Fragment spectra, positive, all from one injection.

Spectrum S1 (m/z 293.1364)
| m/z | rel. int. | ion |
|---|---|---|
| 81.0708 | 14 | C6H9+ |
| 93.0707 | 11 | C7H9+ |
| 95.0863 | 20 | C7H11+ (C7H11NaO5 lost) |
| 107.0862 | 11 | C8H11+ (C6H11NaO5 lost) |
| 119.0861 | 10 | C9H11+ (C5H11NaO5 lost) |
| 121.1018 | 10 | C9H13+ (C5H9NaO5 lost) |
| 137.0967 | 13 | C9H13O+ (C5H9NaO4 lost) |
| 151.1123 | 17 | C10H15O+ (C4H7NaO4 lost) |
| 275.2015 | 31 |  |
| 293.1373 | 100 | C14H22NaO5+ (precursor) |
ID: Composition C14H22NaO5+; not identified further. Another ion of the same compound would help confirm this. (p = 0.96). Elutes at 14.9 min.

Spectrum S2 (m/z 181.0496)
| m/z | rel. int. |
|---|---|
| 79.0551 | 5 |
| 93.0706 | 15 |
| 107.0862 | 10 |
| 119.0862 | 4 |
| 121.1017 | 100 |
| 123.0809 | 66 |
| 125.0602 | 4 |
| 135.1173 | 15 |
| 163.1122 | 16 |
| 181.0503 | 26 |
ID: Composition C9H9O4+; not identified further. Much of the strong signal is not assigned to this ion. Elutes at 15.3 min.

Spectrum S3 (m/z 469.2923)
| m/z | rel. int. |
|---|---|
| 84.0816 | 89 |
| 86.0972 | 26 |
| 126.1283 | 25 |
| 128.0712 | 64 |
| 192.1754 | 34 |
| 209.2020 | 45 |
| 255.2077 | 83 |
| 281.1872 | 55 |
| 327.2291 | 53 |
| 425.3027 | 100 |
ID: Losses from the precursor: CO2 to 425.3027. Candidate ion formulas, none certain: C24H41N2O7+, score 0.62. Assuming C24H41N2O7+: assigned ions: 425.3027 C23H41N2O5+, 327.2291 C17H31N2O4+, 281.1872 C15H25N2O3+, 255.2077 C14H27N2O2+, 209.2020 C13H25N2+, 192.1754 C13H22N+, 128.0712 C6H10NO2+, 126.1283 C8H16N+, 86.0972 C5H12N+, 84.0816 C5H10N+. Elutes at 15.0 min.

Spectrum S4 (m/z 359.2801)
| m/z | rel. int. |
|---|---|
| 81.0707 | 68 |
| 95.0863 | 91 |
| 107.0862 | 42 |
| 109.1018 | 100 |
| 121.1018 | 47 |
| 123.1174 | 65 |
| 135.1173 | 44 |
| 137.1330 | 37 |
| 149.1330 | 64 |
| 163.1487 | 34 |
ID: Low-mass fragments fit 149.1330 C11H17+, 137.1330 C10H17+, 135.1173 C10H15+, 123.1174 C9H15+, 121.1018 C9H13+, 109.1018 C8H13+, 107.0862 C8H11+, 95.0863 C7H11+, 81.0707 C6H9+. Elutes at 15.3 min.

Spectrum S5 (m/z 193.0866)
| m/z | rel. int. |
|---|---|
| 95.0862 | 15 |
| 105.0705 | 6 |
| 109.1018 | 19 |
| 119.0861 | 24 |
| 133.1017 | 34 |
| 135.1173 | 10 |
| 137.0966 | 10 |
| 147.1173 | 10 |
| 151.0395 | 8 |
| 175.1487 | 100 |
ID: Composition C11H13O3+; not identified further. Elutes at 15.5 min.

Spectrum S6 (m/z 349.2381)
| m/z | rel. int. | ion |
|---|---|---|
| 81.0708 | 53 | C6H9+ |
| 95.0863 | 50 | C7H11+ |
| 159.1174 | 47 | C12H15+ (C9H18O4 lost) |
| 161.1331 | 61 | C12H17+ (C9H16O4 lost) |
| 171.1174 | 49 | C13H15+ (C8H18O4 lost) |
| 269.1911 | 85 | C19H25O+ (C2H8O3 lost) |
| 271.2068 | 82 | C19H27O+ (C2H6O3 lost) |
| 285.1499 | 100 |  |
| 295.2058 | 81 |  |
| 313.2172 | 87 | C21H29O2+ (2 H2O lost) |
ID: Composition C21H33O4+; not identified further. (p = 1.00). Elutes at 15.6 min.

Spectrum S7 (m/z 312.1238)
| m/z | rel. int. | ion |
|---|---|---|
| 81.0707 | 4 |  |
| 95.0863 | 4 | C7H11+ |
| 107.0862 | 2 |  |
| 109.1019 | 3 |  |
| 121.1017 | 4 | C9H13+ (C9H5NO4 lost) |
| 130.0657 | 20 | C9H8N+ (C9H10O4 lost) |
| 149.0603 | 5 | C9H9O2+ (C9H9NO2 lost) |
| 165.0552 | 94 | C9H9O3+ (C9H9NO lost) |
| 195.0659 | 100 | C10H11O4+ (C8H7N lost) |
| 253.0868 | 5 | C16H13O3+ (C2H5NO lost) |
ID: Likely formula C18H17NO4 ([M+H]+, ion C18H18NO4+). (p = 0.90). Elutes at 15.5 min.

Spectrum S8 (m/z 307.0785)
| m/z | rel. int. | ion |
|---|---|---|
| 61.0116 | 76 | C2H5S+ |
| 120.0813 | 31 | C8H10N+ (C3H9NO4S2 lost) |
| 131.0860 | 15 | C10H11+ (CH8N2O4S2 lost) |
| 139.0506 | 14 | C6H7N2O2+ (C5H12O2S2 lost) |
| 158.0276 | 20 | C6H8NO2S+ (C5H11NO2S lost) |
| 166.0868 | 21 | C9H12NO2+ (C2H7NO2S2 lost) |
| 183.0770 | 11 | C8H11N2O3+ (C3H8OS2 lost) |
| 191.1071 | 12 |  |
| 213.0699 | 100 | C9H13N2O2S+ (C2H6O2S lost) |
| 259.0755 | 38 | C10H15N2O4S+ (CH4S lost) |
ID: Likely formula C11H18N2O4S2 ([M+H]+, ion C11H19N2O4S2+). (p = 0.76). Elutes at 15.0 min.

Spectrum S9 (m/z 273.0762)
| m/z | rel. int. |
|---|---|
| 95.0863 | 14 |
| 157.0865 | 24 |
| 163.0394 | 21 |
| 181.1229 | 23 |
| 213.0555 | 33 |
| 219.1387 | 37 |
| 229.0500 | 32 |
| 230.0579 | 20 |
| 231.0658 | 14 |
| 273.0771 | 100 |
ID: Composition C15H13O5+; not identified further. Elutes at 15.3 min.

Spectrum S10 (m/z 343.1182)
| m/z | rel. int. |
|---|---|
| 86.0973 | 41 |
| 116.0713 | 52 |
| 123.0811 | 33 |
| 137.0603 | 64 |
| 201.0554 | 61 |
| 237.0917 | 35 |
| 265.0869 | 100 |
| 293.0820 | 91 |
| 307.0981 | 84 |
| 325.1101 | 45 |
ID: Losses from the precursor: 2 H2O to 307.0981. Low-mass fragments fit 123.0811 C8H11O+, 116.0713 C5H10NO2+, 86.0973 C5H12N+. Possible markers: 86.0973 (leucine or isoleucine immonium). Elutes at 15.3 min.

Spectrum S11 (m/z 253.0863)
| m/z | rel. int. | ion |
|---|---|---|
| 95.0863 | 8 |  |
| 109.1019 | 7 |  |
| 135.0809 | 8 |  |
| 147.1173 | 7 |  |
| 161.0967 | 9 |  |
| 189.1645 | 7 |  |
| 211.0761 | 97 | C14H11O2+ (C2H2O lost) |
| 217.1594 | 9 |  |
| 235.1700 | 27 |  |
| 253.0868 | 100 | C16H13O3+ (precursor) |
ID: Tentative composition C16H13O3+. Another ion of the same compound would help confirm this. (p = 0.76). Elutes at 15.4 min.

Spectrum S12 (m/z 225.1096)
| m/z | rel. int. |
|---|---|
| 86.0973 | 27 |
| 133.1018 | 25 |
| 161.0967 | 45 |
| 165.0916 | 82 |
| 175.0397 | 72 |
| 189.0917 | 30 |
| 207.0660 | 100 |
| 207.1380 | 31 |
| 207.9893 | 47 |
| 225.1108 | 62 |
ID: Unknown. Elutes at 15.2 min.

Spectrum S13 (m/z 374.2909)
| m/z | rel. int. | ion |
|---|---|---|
| 62.0611 | 88 | C2H8NO+ |
| 81.0708 | 16 | C6H9+ |
| 95.0863 | 14 | C7H11+ |
| 109.1019 | 14 | C8H13+ |
| 159.1174 | 12 | C12H15+ |
| 198.1498 | 23 | C11H20NO2+ (C9H20O3 lost) |
| 216.1606 | 24 | C11H22NO3+ (C9H18O2 lost) |
| 238.1810 | 100 |  |
| 320.2600 | 44 | C20H34NO2+ (3 H2O lost) |
| 356.2679 | 41 |  |
ID: Composition C20H40NO5+; not identified further. (p = 0.99). Elutes at 15.0 min.

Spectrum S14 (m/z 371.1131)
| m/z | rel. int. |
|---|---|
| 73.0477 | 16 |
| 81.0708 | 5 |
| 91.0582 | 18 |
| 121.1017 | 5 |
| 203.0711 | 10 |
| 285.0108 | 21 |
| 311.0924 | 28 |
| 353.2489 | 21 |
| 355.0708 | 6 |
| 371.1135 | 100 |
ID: Tentative composition C20H19O7+. Elutes at 15.1 min.

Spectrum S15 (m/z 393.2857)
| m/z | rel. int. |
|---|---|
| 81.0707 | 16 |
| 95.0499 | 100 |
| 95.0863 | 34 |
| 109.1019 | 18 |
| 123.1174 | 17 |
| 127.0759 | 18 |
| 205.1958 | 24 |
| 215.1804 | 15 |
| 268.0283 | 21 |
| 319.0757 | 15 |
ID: Low-mass fragments fit 127.0759 C7H11O2+, 123.1174 C9H15+, 109.1019 C8H13+, 95.0863 C7H11+, 95.0499 C6H7O+, 81.0707 C6H9+. Elutes at 15.1 min.

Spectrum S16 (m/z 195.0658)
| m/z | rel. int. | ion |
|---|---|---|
| 93.0707 | 13 | C7H9+ (C3H2O4 lost) |
| 121.1018 | 14 |  |
| 135.1174 | 27 |  |
| 145.0290 | 30 | C9H5O2+ (CH6O2 lost) |
| 149.0603 | 21 | C9H9O2+ (CH2O2 lost) |
| 165.0553 | 100 | C9H9O3+ (CH2O lost) |
| 176.1522 | 32 |  |
| 177.0554 | 90 | C10H9O3+ (H2O lost) |
| 177.1661 | 13 |  |
| 195.0659 | 20 | C10H11O4+ (precursor) |
ID: Likely formula C10H10O4 ([M+H]+, ion C10H11O4+). (p = 0.83). Elutes at 15.5 min.

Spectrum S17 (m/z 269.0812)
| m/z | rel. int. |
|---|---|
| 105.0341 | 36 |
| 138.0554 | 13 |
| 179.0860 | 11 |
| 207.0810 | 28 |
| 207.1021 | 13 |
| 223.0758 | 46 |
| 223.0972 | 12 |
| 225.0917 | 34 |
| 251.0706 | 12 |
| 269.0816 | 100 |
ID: Losses from the precursor: H2O to 251.0706, CO2 to 225.0917, CH2O2 to 223.0758. Candidate ion formulas, none certain: C8H17N2O6S+, score 0.08. Elutes at 14.9 min.

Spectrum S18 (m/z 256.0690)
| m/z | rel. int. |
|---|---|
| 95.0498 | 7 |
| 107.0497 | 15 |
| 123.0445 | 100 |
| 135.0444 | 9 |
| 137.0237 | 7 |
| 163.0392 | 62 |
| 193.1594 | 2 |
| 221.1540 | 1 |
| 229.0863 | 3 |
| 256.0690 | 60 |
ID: Low-mass fragments fit 123.0445 C7H7O2+, 107.0497 C7H7O+, 95.0498 C6H7O+. Elutes at 15.3 min.

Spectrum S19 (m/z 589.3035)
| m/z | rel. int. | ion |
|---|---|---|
| 346.1924 | 9 | C22H24N3O+ |
| 348.2082 | 31 | C22H26N3O+ |
| 392.1982 | 16 | C23H26N3O3+ (C10H15NO3 lost) |
| 405.2061 | 8 |  |
| 406.2139 | 17 | C24H28N3O3+ (C9H13NO3 lost) |
| 421.2376 | 23 | C25H31N3O3+• |
| 447.2170 | 10 | C26H29N3O4+• |
| 464.2198 | 100 | C26H30N3O5+ (C7H11NO lost) |
| 465.2274 | 38 | C26H31N3O5+• |
| 466.2347 | 10 | C26H32N3O5+ (C7H9NO lost) |
ID: Likely formula C33H40N4O6 ([M+H]+, ion C33H41N4O6+). Likely class: Tetrapyrroles and derivatives. (p = 0.85). Elutes at 15.1 min.
Ranked candidates for C33H40N4O6 [M+H]+: CC=C1C(=CC2=NC(=Cc3[nH]c(CC4NC(=O)C(CC)=C4C)c(C)c3CCC(=O)O)C(CCC(=O)O)=C2C)NC(=O)C1C (in silico) 13%; not listed 87%

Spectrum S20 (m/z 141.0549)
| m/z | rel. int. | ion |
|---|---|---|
| 67.0552 | 31 | C5H7+ (C2H2O3 lost) |
| 71.0501 | 21 | C4H7O+ (C3H2O2 lost) |
| 81.0707 | 48 |  |
| 85.0292 | 14 | C4H5O2+ (C3H4O lost) |
| 95.0499 | 30 | C6H7O+ (CH2O2 lost) |
| 95.0863 | 100 |  |
| 99.0812 | 14 |  |
| 123.0447 | 56 | C7H7O2+ (H2O lost) |
| 123.0810 | 43 |  |
| 141.0553 | 19 | C7H9O3+ (precursor) |
ID: Composition C7H9O3+; not identified further. (p = 1.00). Elutes at 14.9 min.

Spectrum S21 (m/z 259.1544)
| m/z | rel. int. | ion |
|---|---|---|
| 81.0707 | 27 | C6H9+ (C7H14O5 lost) |
| 95.0863 | 29 | C7H11+ (C6H12O5 lost) |
| 107.0862 | 15 | C8H11+ (C5H12O5 lost) |
| 109.1018 | 21 | C8H13+ (C5H10O5 lost) |
| 121.1017 | 27 | C9H13+ (C4H10O5 lost) |
| 149.1330 | 22 | C11H17+ (C2H6O5 lost) |
| 153.1279 | 22 | C10H17O+ (C3H6O4 lost) |
| 177.1280 | 44 | C12H17O+ (CH6O4 lost) |
| 187.1489 | 24 |  |
| 195.1387 | 100 | C12H19O2+ (CH2O2 + H2O lost) |
ID: Tentative composition C13H23O5+. (p = 0.81). Elutes at 14.9 min.

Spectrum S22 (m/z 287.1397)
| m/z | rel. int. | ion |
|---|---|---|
| 70.0661 | 24 | C4H8N+ |
| 86.0973 | 13 | C5H12N+ |
| 111.1176 | 11 | C8H15+ (C8H4N2O3 lost) |
| 116.0712 | 100 | C5H10NO2+ (C11H9NO lost) |
| 123.0447 | 21 | C7H7O2+ (C9H12N2O lost) |
| 128.1076 | 13 | C7H14NO+ (C9H5NO2 lost) |
| 130.0657 | 75 | C9H8N+ (C7H11NO3 lost) |
| 172.0764 | 16 | C11H10NO+ (C5H9NO2 lost) |
| 193.0505 | 12 |  |
| 241.0865 | 34 | C15H13O3+ (CH6N2 lost) |
ID: [M+H]+ of C16H18N2O3; best candidate, uncertain: 1-[3-(1H-indol-3-yl)propanoyl]pyrrolidine-2-carboxylic acid, O=C(O)C1CCCN1C(=O)CCc1c[nH]c2ccccc12. (p = 0.59). Elutes at 15.4 min.
Ranked candidates for C16H18N2O3 [M+H]+: 1-[3-(1H-indol-3-yl)propanoyl]pyrrolidine-2-carboxylic acid, O=C(O)C1CCCN1C(=O)CCc1c[nH]c2ccccc12 59%; not listed 41%

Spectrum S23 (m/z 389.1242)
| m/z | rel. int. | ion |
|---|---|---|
| 137.0602 | 17 | C8H9O2+ |
| 161.0602 | 36 | C10H9O2+ |
| 203.0710 | 29 | C12H11O3+ (C8H10O5 lost) |
| 253.0867 | 29 | C16H13O3+ (C4H8O5 lost) |
| 285.1131 | 100 | C17H17O4+ (C3H4O4 lost) |
| 325.1084 | 15 | C19H17O5+ (CH2O2 + H2O lost) |
| 327.1237 | 42 | C19H19O5+ (CH2O3 lost) |
| 335.2388 | 24 |  |
| 353.2487 | 87 |  |
| 371.2594 | 44 |  |
ID: Likely formula C20H20O8 ([M+H]+, ion C20H21O8+). (p = 0.81). Elutes at 15.1 min.
Ranked candidates for C20H20O8 [M+H]+: COc1cc(C2OC(O)C3C(c4ccc(O)c(OC)c4)OC(=O)C23)ccc1O 38%; COc1cc(C2C(C(=O)O)C(c3ccc(O)c(OC)c3)C2C(=O)O)ccc1O 4%; not listed 58%

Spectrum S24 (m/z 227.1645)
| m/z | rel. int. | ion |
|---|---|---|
| 85.0657 | 51 | C5H9O+ (C8H14O2 lost) |
| 109.0655 | 60 | C7H9O+ (C6H14O2 lost) |
| 121.1018 | 66 | C9H13+ (C4H10O3 lost) |
| 123.0810 | 52 | C8H11O+ (C5H12O2 lost) |
| 149.0967 | 56 | C10H13O+ (C3H10O2 lost) |
| 163.1123 | 70 | C11H15O+ (C2H8O2 lost) |
| 167.1073 | 64 | C10H15O2+ (C3H8O lost) |
| 191.1074 | 100 |  |
| 209.1182 | 90 |  |
| 209.1541 | 75 | C13H21O2+ (H2O lost) |
ID: Likely formula C13H22O3 ([M+H]+, ion C13H23O3+). (p = 0.96). Elutes at 15.1 min.

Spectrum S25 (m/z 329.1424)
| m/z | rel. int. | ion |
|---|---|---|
| 98.9849 | 30 |  |
| 107.0862 | 27 | C8H11+ |
| 137.0602 | 32 | C8H9O2+ (C8H16O3S lost) |
| 149.0603 | 31 | C9H9O2+ (C7H16O3S lost) |
| 185.0638 | 60 | C9H13O2S+ (C7H12O3 lost) |
| 197.0639 | 100 | C10H13O2S+ (C6H12O3 lost) |
| 217.1231 | 65 | C14H17O2+ (C2H8O3S lost) |
| 245.1181 | 56 | C15H17O3+ (CH8O2S lost) |
| 263.1287 | 59 | C15H19O4+ (CH6OS lost) |
| 275.2017 | 36 |  |
ID: Likely formula C16H24O5S ([M+H]+, ion C16H25O5S+). (p = 0.76). Elutes at 15.3 min.

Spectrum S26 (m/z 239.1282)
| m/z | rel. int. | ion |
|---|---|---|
| 95.0862 | 33 | C7H11+ (C6H8O4 lost) |
| 97.0655 | 37 | C6H9O+ (C7H10O3 lost) |
| 113.0603 | 36 | C6H9O2+ (C7H10O2 lost) |
| 119.0860 | 33 | C9H11+ (C4H8O4 lost) |
| 123.0810 | 33 | C8H11O+ (C5H8O3 lost) |
| 161.1329 | 47 | C12H17+ (CH2O4 lost) |
| 193.1228 | 36 | C12H17O2+ (CH2O2 lost) |
| 193.1593 | 66 |  |
| 203.1074 | 48 | C13H15O2+ (2 H2O lost) |
| 221.1541 | 100 |  |
ID: Composition C13H19O4+; not identified further. (p = 1.00). Elutes at 15.2 min.

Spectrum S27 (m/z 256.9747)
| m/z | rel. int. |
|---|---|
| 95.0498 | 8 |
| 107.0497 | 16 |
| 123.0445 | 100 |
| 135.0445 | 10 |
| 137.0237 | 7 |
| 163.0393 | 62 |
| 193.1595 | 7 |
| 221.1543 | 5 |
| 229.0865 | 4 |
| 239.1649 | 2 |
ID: Unassigned. Elutes at 15.3 min.

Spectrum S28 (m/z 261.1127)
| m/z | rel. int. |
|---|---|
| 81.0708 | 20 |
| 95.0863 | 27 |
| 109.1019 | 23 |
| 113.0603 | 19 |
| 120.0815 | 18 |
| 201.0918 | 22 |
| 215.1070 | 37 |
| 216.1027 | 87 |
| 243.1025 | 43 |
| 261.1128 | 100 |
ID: Losses from the precursor: H2O to 243.1025, CH2O2 to 215.1070, C2H4O2 to 201.0918. Low-mass fragments fit 120.0815 C8H10N+, 113.0603 C6H9O2+, 109.1019 C8H13+, 95.0863 C7H11+, 81.0708 C6H9+. Possible markers: 120.0815 (phenylalanine immonium). Elutes at 15.0 min.

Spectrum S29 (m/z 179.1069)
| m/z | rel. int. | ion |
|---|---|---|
| 59.0502 | 25 | C3H7O+ (C8H8O lost) |
| 95.0863 | 17 | C7H11+ (C4H4O2 lost) |
| 119.0861 | 43 | C9H11+ (C2H4O2 lost) |
| 121.0654 | 17 | C8H9O+ (C3H6O lost) |
| 133.1017 | 21 | C10H13+ (CH2O2 lost) |
| 137.0602 | 51 | C8H9O2+ (C3H6 lost) |
| 137.0966 | 25 | C9H13O+ (C2H2O lost) |
| 161.0967 | 44 | C11H13O+ (H2O lost) |
| 161.1332 | 17 |  |
| 179.1070 | 100 | C11H15O2+ (precursor) |
ID: Likely formula C11H14O2 ([M+H]+, ion C11H15O2+). (p = 0.82). Elutes at 15.2 min.

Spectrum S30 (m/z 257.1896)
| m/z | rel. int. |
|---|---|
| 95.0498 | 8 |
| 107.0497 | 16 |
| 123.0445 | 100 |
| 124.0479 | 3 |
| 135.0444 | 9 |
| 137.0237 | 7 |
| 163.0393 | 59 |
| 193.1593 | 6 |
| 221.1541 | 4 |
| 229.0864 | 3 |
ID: Low-mass fragments fit 107.0497 C7H7O+, 95.0498 C6H7O+. Elutes at 15.3 min.

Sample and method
Source given for the study: C57BL/6
Acquired on: Q-Exactive
Study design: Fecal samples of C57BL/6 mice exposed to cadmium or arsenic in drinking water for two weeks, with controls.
Run details: method: nanoLC Q-Exactive positive DDA
Study: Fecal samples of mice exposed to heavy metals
